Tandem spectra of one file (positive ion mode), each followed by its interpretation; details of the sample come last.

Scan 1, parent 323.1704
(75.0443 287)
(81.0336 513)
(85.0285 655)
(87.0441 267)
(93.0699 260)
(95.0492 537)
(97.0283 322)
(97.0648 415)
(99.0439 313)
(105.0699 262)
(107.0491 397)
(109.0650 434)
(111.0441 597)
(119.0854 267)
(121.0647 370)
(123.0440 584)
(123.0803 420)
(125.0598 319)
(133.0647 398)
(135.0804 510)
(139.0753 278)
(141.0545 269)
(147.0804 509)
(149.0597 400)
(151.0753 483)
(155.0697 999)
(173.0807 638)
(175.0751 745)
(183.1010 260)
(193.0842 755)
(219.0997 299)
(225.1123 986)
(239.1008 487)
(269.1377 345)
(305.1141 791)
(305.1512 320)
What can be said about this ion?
Precursor loses 3 H2O to 269.1377. Fragments with one fitting formula: 173.0807 C8H13O4+, 123.0803 C8H11O+, 123.0440 C7H7O2+, 121.0647 C8H9O+, 119.0854 C9H11+, 111.0441 C6H7O2+, 109.0650 C7H9O+, 107.0491 C7H7O+, 105.0699 C8H9+, 99.0439 C5H7O2+, 97.0648 C6H9O+, 97.0283 C5H5O2+, 95.0492 C6H7O+, 93.0699 C7H9+, 87.0441 C4H7O2+, 85.0285 C4H5O2+, 81.0336 C5H5O+, 75.0443 C3H7O2+. Elutes at 1.6 min.

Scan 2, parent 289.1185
(84.0444 7) = C4H6NO+
(84.0809 11) = C5H10N+
(85.0285 6) = C4H5O2+
(86.0964 11) = C5H12N+
(95.0493 7) = C6H7O+
(97.0282 9) = C5H5O2+
(98.0601 7) = C5H8NO+
(99.0440 9) = C5H7O2+
(100.0758 8) = C5H10NO+
(107.0858 7) = C8H11+
(116.0707 8) = C5H10NO2+
(124.0758 7) = C7H10NO+
(126.0550 7) = C6H8NO2+
(127.0389 9) = C6H7O3+
(136.0756 7) = C8H10NO+
(156.0662 7) = C7H10NO3+
(184.0605 6) = C8H10NO4+
(198.0782 7) = C12H10N2O+•
(199.0876 8)
(199.1065 6)
(199.1234 8) = C13H15N2+ (loss of C2H2O4)
(217.0991 6)
(227.1187 6) = C14H15N2O+ (loss of CH2O3)
(229.0977 11) = C13H13N2O2+ (loss of C2H4O2)
(229.1200 6)
(243.1132 18) = C14H15N2O2+ (loss of CH2O2)
(245.0925 12) = C13H13N2O3+ (loss of C2H4O)
(245.1257 33)
(245.1659 8)
(261.0882 7)
(261.1219 7)
(271.0737 16)
(271.1083 38) = C15H15N2O3+ (loss of H2O)
(271.1681 8)
(272.1023 8)
(289.1193 999) = C15H17N2O4+ precursor
Identity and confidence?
Tentatively Apaziquone, Cn1c(C=CCO)c(CO)c2c1C(=O)C=C(N1CC1)C2=O (C15H16N2O4, [M+H]+). Elutes at 1.6 min.
Structure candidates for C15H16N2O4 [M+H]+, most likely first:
Apaziquone, Cn1c(C=CCO)c(CO)c2c1C(=O)C=C(N1CC1)C2=O: 66%
something else: 34%

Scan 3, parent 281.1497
(84.0809 33) = C5H10N+
(95.0491 13) = C6H7O+
(120.0808 192) = C8H10N+
(122.0714 44)
(123.0791 147)
(134.0964 297) = C9H12N+
(150.0549 13) = C8H8NO2+
(165.0772 18)
(179.0820 14) = C9H11N2O2+
(191.1177 16) = C11H15N2O+ (loss of C3H6O3)
(203.0813 12) = C11H11N2O2+ (loss of C3H10O2)
(217.0974 19) = C12H13N2O2+ (loss of C2H8O2)
(218.1183 14) = C13H16NO2+ (loss of CH5NO2)
(221.0931 17)
(235.1085 38) = C12H15N2O3+ (loss of C2H6O)
(235.1441 15) = C13H19N2O2+ (loss of CH2O2)
(237.1235 21) = C12H17N2O3+ (loss of C2H4O)
(237.1602 17) = C13H21N2O2+ (loss of CO2)
(245.0082 28)
(263.0191 21)
(263.0622 14)
(263.1030 89)
(263.1396 43) = C14H19N2O3+ (loss of H2O)
(264.1338 22)
(281.1502 999) = C14H21N2O4+ precursor
Which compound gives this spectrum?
Likely formula C14H20N2O4 ([M+H]+, ion C14H21N2O4+). Likely class: Carboxylic acids and derivatives. Elutes at 1.6 min.
Structure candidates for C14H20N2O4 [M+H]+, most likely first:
CNC(Cc1ccccc1)C(=O)NC(C(=O)O)C(C)O: 13%
2-[[4-(dimethylamino)phenyl]methylamino]pentanedioic acid, CN(C)c1ccc(CNC(CCC(=O)O)C(=O)O)cc1: 6%
something else: 81%

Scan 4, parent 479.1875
(84.0444 67) = C4H6NO+
(96.0444 47) = C5H6NO+
(98.0601 42) = C5H8NO+
(126.0549 265) = C6H8NO2+
(138.0549 999) = C7H8NO2+
(144.0655 181) = C6H10NO3+
(168.0655 318) = C8H10NO3+
(186.0760 315) = C8H12NO4+
(204.0867 393) = C8H14NO5+
(276.1074 67) = C11H18NO7+
Annotation?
Likely (NAG)(NAM)-None, CC(=O)NC1C(OC2C(CO)OC(O)C(NC(C)=O)C2OC(C)C(=O)O)OC(CO)C(O)C1O or a close isomer (C19H32N2O13, [M+H-H2O]+). Likely class: Organooxygen compounds. Elutes at 1.6 min.
Structure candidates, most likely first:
(NAG)(NAM)-None, CC(=O)NC1C(OC2C(CO)OC(O)C(NC(C)=O)C2OC(C)C(=O)O)OC(CO)C(O)C1O as [M+H-H2O]+: 48%
(NAG)(anNAM)-None, CC(=O)NC1C(OC2C3COC(O3)C(NC(C)=O)C2OC(C)C(=O)O)OC(CO)C(O)C1O as [M+H]+: 7%
beta-MurNAc-(1->4)-GlcpNAc, CC(=O)NC1C(O)OC(CO)C(OC2OC(CO)C(O)C(OC(C)C(=O)O)C2NC(C)=O)C1O as [M+H-H2O]+: 7%
CC(=O)NC1C(OC(=O)C(C)OC2C(O)C(CO)OC(O)C2NC(C)=O)OC(CO)C(O)C1O as [M+H-H2O]+: 3%
something else: 35%

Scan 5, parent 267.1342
(84.0809 12) = C5H10N+
(99.0442 11) = C5H7O2+
(120.0444 20) = C7H6NO+
(120.0807 240) = C8H10N+
(123.0799 12) = C8H11O+
(137.0595 10) = C8H9O2+
(138.1020 20)
(150.0774 10)
(161.0958 12) = C11H13O+
(167.0813 13) = C8H11N2O2+
(177.1382 10) = C11H17N2+ (loss of C2H2O4)
(178.0865 10) = C10H12NO2+ (loss of C3H7NO2)
(181.0972 11) = C9H13N2O2+ (loss of C4H6O2)
(203.0807 14) = C11H11N2O2+ (loss of C2H8O2)
(206.1001 11)
(207.1128 14) = C11H15N2O2+ (loss of C2H4O2)
(208.0965 15) = C11H14NO3+ (loss of C2H5NO)
(221.0914 16) = C11H13N2O3+ (loss of C2H6O)
(221.1301 36)
(223.1029 22)
(223.1429 36)
(231.0762 13)
(231.1129 17) = C13H15N2O2+ (loss of 2 H2O)
(249.0879 40)
(249.1218 103)
(249.1603 10)
(267.1343 999) = C13H19N2O4+ precursor
Identity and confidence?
Likely formula C13H18N2O4 ([M+H]+, ion C13H19N2O4+). Elutes at 1.6 min.

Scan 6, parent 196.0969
(89.0598 370) = C4H9O2+
(90.0631 360)
(96.0444 135) = C5H6NO+
(133.0861 47)
(134.0892 132)
(136.0756 116) = C8H10NO+ (loss of C2H4O2)
(150.0549 42) = C8H8NO2+ (loss of C2H6O)
(150.0915 114) = C9H12NO+ (loss of CH2O2)
(178.0498 58)
(178.0861 999) = C10H12NO2+ (loss of H2O)
(196.0961 979) = C10H14NO3+ precursor
Identity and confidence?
Likely formula C10H13NO3 ([M+H]+, ion C10H14NO3+). Elutes at 1.7 min.

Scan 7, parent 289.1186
(83.0494 6) = C5H7O+
(84.0807 8) = C5H10N+
(86.0966 9) = C5H12N+
(95.0491 6) = C6H7O+
(97.0285 8) = C5H5O2+
(98.0600 6) = C5H8NO+
(100.0755 7) = C5H10NO+
(109.0648 9) = C7H9O+
(115.0501 6) = C4H7N2O2+
(116.0704 8) = C5H10NO2+
(127.0393 8) = C6H7O3+
(135.0807 6) = C9H11O+
(138.0547 5) = C7H8NO2+
(138.0911 6) = C8H12NO+
(147.0801 6) = C10H11O+
(152.0704 6) = C8H10NO2+
(154.0860 7) = C8H12NO2+
(156.0656 6) = C7H10NO3+
(185.1087 6)
(199.0879 7)
(199.1231 8) = C13H15N2+ (loss of C2H2O4)
(217.1337 5) = C13H17N2O+ (loss of C2O3)
(229.0975 12) = C13H13N2O2+ (loss of C2H4O2)
(231.0772 6) = C12H11N2O3+ (loss of C3H6O)
(243.0786 6)
(243.1115 14)
(245.1295 29)
(245.1664 9)
(261.0860 9) = C13H13N2O4+ (loss of C2H4)
(261.1240 7) = C14H17N2O3+ (loss of CO)
(271.0735 17)
(271.1082 52) = C15H15N2O3+ (loss of H2O)
(271.1373 6)
(271.1699 7)
(272.1016 7)
(289.1192 999) = C15H17N2O4+ precursor
Which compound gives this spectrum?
Likely formula C15H16N2O4 ([M+H]+, ion C15H17N2O4+). A better scan would help confirm this. Elutes at 1.7 min.
Structure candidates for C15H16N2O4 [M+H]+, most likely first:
Apaziquone, Cn1c(C=CCO)c(CO)c2c1C(=O)C=C(N1CC1)C2=O: 22%
COc1ccccc1-n1nccc1C1OCCC1C(=O)O: 3%
something else: 75%

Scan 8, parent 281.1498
(81.0450 11) = C4H5N2+
(84.0809 33) = C5H10N+
(120.0807 212) = C8H10N+
(122.0712 66)
(123.0790 187)
(134.0964 234) = C9H12N+
(149.0596 11) = C9H9O2+
(150.0542 12) = C8H8NO2+
(161.0964 11) = C11H13O+
(165.0772 22)
(167.0819 11) = C8H11N2O2+
(179.0822 10) = C9H11N2O2+
(192.1018 11) = C11H14NO2+ (loss of C3H7NO2)
(193.0973 11) = C10H13N2O2+ (loss of C4H8O2)
(217.0992 11)
(218.1180 12) = C13H16NO2+ (loss of CH5NO2)
(219.1141 11)
(221.0072 10)
(221.0930 14)
(221.1284 12) = C12H17N2O2+ (loss of C2H4O2)
(235.1080 38) = C12H15N2O3+ (loss of C2H6O)
(235.1445 13) = C13H19N2O2+ (loss of CH2O2)
(237.1606 13) = C13H21N2O2+ (loss of CO2)
(245.0075 12)
(245.0913 12)
(245.1284 9) = C14H17N2O2+ (loss of 2 H2O)
(246.0751 10)
(249.0868 11)
(263.0190 29)
(263.0642 10)
(263.1029 80)
(263.1388 49) = C14H19N2O3+ (loss of H2O)
(264.0868 10)
(264.1350 19)
(281.1503 999) = C14H21N2O4+ precursor
Which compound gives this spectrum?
Likely formula C14H20N2O4 ([M+H]+, ion C14H21N2O4+). Likely class: Carboxylic acids and derivatives. Elutes at 1.7 min.
Structure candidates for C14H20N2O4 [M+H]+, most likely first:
CNC(Cc1ccccc1)C(=O)NC(C(=O)O)C(C)O: 13%
2-[[4-(dimethylamino)phenyl]methylamino]pentanedioic acid, CN(C)c1ccc(CNC(CCC(=O)O)C(=O)O)cc1: 6%
something else: 81%

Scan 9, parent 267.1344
(84.0811 13) = C5H10N+
(99.0441 15) = C5H7O2+
(109.0645 10) = C7H9O+
(110.0601 12) = C6H8NO+
(119.0855 10) = C9H11+
(120.0808 122) = C8H10N+
(123.0801 13) = C8H11O+
(138.1023 18)
(147.0804 10) = C10H11O+
(150.0773 12)
(153.0546 10) = C8H9O3+
(161.0598 10) = C10H9O2+
(162.0546 11) = C9H8NO2+
(167.0814 10) = C8H11N2O2+
(176.0699 10) = C10H10NO2+ (loss of C3H9NO2)
(178.0867 14) = C10H12NO2+ (loss of C3H7NO2)
(181.0972 11) = C9H13N2O2+ (loss of C4H6O2)
(189.0898 10)
(193.0974 16) = C10H13N2O2+ (loss of C3H6O2)
(195.1137 10) = C10H15N2O2+ (loss of C3H4O2)
(203.0826 13)
(205.1346 13)
(207.0778 10)
(207.1125 14) = C11H15N2O2+ (loss of C2H4O2)
(208.0972 16) = C11H14NO3+ (loss of C2H5NO)
(221.0919 23) = C11H13N2O3+ (loss of C2H6O)
(221.1302 36)
(223.1039 20)
(223.1438 29) = C12H19N2O2+ (loss of CO2)
(225.0889 10)
(231.0778 11)
(231.1119 16) = C13H15N2O2+ (loss of 2 H2O)
(231.1378 10)
(249.0868 51)
(249.1222 100)
(267.1345 999) = C13H19N2O4+ precursor
Best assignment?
Likely formula C13H18N2O4 ([M+H]+, ion C13H19N2O4+). Elutes at 1.7 min.

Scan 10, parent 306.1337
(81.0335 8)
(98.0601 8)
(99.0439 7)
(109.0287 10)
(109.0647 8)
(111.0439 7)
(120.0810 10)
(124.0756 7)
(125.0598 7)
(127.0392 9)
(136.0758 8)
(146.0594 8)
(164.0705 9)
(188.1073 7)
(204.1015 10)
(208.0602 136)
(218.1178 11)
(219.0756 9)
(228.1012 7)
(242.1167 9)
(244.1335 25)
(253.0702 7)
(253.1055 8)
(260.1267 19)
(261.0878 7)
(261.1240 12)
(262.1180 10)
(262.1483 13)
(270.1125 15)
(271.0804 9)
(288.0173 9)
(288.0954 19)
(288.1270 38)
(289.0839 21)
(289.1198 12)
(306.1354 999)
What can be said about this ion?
Ranked ion formulas (unconfirmed): C16H20NO5+, score 0.91. Top candidate: [M+H]+ of C16H19NO5. If C16H20NO5+: fragments: 270.1125 C16H16NO3+, 244.1335 C15H18NO2+, 242.1167 C15H16NO2+, 228.1012 C14H14NO2+, 218.1178 C13H16NO2+, 208.0602 C10H10NO4+, 204.1015 C12H14NO2+, 188.1073 C12H14NO+, 164.0705 C9H10NO2+, 146.0594 C9H8NO+, 136.0758 C8H10NO+, 127.0392 C6H7O3+, 125.0598 C7H9O2+, 124.0756 C7H10NO+, 120.0810 C8H10N+, 111.0439 C6H7O2+, 109.0647 C7H9O+, 109.0287 C6H5O2+, 99.0439 C5H7O2+, 98.0601 C5H8NO+, 81.0335 C5H5O+. Precursor loses 2 H2O to 270.1125. Elutes at 1.7 min.

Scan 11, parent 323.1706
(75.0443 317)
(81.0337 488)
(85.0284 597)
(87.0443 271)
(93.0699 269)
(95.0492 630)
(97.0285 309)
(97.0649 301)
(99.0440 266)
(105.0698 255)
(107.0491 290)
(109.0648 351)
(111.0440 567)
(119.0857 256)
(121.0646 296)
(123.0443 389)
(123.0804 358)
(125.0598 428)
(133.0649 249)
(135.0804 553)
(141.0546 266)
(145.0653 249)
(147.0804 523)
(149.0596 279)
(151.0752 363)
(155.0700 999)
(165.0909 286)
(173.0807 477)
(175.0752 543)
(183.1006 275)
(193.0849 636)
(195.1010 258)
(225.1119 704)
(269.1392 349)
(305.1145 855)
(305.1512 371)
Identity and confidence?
Precursor loses 3 H2O to 269.1392. Fragments with one fitting formula: 173.0807 C8H13O4+, 123.0804 C8H11O+, 123.0443 C7H7O2+, 121.0646 C8H9O+, 119.0857 C9H11+, 111.0440 C6H7O2+, 109.0648 C7H9O+, 107.0491 C7H7O+, 105.0698 C8H9+, 99.0440 C5H7O2+, 97.0649 C6H9O+, 97.0285 C5H5O2+, 95.0492 C6H7O+, 93.0699 C7H9+, 87.0443 C4H7O2+, 85.0284 C4H5O2+, 81.0337 C5H5O+, 75.0443 C3H7O2+. Elutes at 1.8 min.

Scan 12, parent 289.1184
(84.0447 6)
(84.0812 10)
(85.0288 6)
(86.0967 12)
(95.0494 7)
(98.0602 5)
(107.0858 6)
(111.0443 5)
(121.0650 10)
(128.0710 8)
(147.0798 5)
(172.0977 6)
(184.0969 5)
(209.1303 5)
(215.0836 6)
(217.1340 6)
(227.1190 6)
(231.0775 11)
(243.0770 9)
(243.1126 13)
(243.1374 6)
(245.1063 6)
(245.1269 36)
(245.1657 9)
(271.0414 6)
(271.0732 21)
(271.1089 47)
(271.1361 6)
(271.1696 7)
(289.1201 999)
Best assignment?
Precursor loses CH2O2 to 243.1126, C2H6O to 243.0770. Fragments with one fitting formula: 128.0710 C6H10NO2+, 121.0650 C8H9O+, 111.0443 C6H7O2+, 107.0858 C8H11+, 98.0602 C5H8NO+, 95.0494 C6H7O+, 86.0967 C5H12N+, 85.0288 C4H5O2+, 84.0812 C5H10N+, 84.0447 C4H6NO+. Commonly read as 86.0967 (leucine or isoleucine immonium), 84.0812 (lysine or pipecolate immonium), though other structures fit. Elutes at 1.8 min.

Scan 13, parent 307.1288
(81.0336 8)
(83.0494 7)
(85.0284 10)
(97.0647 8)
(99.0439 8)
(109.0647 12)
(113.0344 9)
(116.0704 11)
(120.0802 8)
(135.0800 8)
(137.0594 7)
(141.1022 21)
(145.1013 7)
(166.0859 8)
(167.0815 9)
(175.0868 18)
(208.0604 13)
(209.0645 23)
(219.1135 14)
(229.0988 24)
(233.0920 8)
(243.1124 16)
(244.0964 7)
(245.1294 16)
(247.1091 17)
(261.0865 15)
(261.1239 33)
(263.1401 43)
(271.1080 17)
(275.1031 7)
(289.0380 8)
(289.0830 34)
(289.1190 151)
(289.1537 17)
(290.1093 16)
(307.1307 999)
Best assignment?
Ranked ion formulas (unconfirmed): C15H19N2O5+, score 0.92. Top candidate: [M+H]+ of C15H18N2O5. If C15H19N2O5+: main product ions: 289.1190 C15H17N2O4+, 275.1031 C14H15N2O4+, 271.1080 C15H15N2O3+, 261.1239 C14H17N2O3+, 261.0865 C13H13N2O4+, 244.0964 C14H14NO3+, 243.1124 C14H15N2O2+, 233.0920 C12H13N2O3+, 219.1135 C12H15N2O2+, 208.0604 C10H10NO4+, 175.0868 C10H11N2O+, 167.0815 C8H11N2O2+, 166.0859 C9H12NO2+, 145.1013 C11H13+, 141.1022 C7H13N2O+, 137.0594 C8H9O2+, 135.0800 C9H11O+, 120.0802 C8H10N+, 116.0704 C5H10NO2+, 113.0344 C4H5N2O2+, 109.0647 C7H9O+, 99.0439 C5H7O2+, 97.0647 C6H9O+, 85.0284 C4H5O2+, 83.0494 C5H7O+, 81.0336 C5H5O+. Precursor loses H2O to 289.1190, 2 H2O to 271.1080, CH2O2 to 261.1239, C5H8O4 to 175.0868. Elutes at 1.8 min.

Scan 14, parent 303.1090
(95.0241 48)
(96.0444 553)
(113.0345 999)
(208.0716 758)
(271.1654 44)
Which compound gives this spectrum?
Ranked ion formulas (unconfirmed): C14H15N4O4+, score 0.65. Top candidate: [M+H]+ of C14H14N4O4. If C14H15N4O4+: fragments: 208.0716 C9H10N3O3+, 113.0345 C4H5N2O2+, 96.0444 C5H6NO+, 95.0241 C4H3N2O+. Elutes at 1.8 min.

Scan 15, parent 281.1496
(81.0449 16) = C4H5N2+
(84.0809 34) = C5H10N+
(120.0806 26) = C8H10N+
(122.0712 75)
(123.0791 183)
(134.0964 340) = C9H12N+
(165.0772 29)
(217.0972 16) = C12H13N2O2+ (loss of C2H8O2)
(219.1133 14) = C12H15N2O2+ (loss of C2H6O2)
(221.0920 16) = C11H13N2O3+ (loss of C3H8O)
(235.1075 36) = C12H15N2O3+ (loss of C2H6O)
(235.1442 24) = C13H19N2O2+ (loss of CH2O2)
(237.1605 17) = C13H21N2O2+ (loss of CO2)
(245.0918 14)
(249.0874 14)
(263.0198 25)
(263.1028 66)
(263.1394 65) = C14H19N2O3+ (loss of H2O)
(264.1334 16)
(281.1502 999) = C14H21N2O4+ precursor
Annotation?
Likely formula C14H20N2O4 ([M+H]+, ion C14H21N2O4+). Likely class: Carboxylic acids and derivatives. Elutes at 1.9 min.
Structure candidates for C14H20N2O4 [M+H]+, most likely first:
CNC(Cc1ccccc1)C(=O)NC(C(=O)O)C(C)O: 13%
2-[[4-(dimethylamino)phenyl]methylamino]pentanedioic acid, CN(C)c1ccc(CNC(CCC(=O)O)C(=O)O)cc1: 6%
something else: 81%

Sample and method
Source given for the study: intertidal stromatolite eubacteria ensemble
Acquired on: Q Exactive
Study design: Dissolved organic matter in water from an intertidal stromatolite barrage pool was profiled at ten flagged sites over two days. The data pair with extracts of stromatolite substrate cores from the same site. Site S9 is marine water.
Sample metadata: site: S8; method: C18 reverse phase, positive ESI, Q Exactive; material: pool water (dissolved organic matter); setting: stromatolite barrage pool
Study: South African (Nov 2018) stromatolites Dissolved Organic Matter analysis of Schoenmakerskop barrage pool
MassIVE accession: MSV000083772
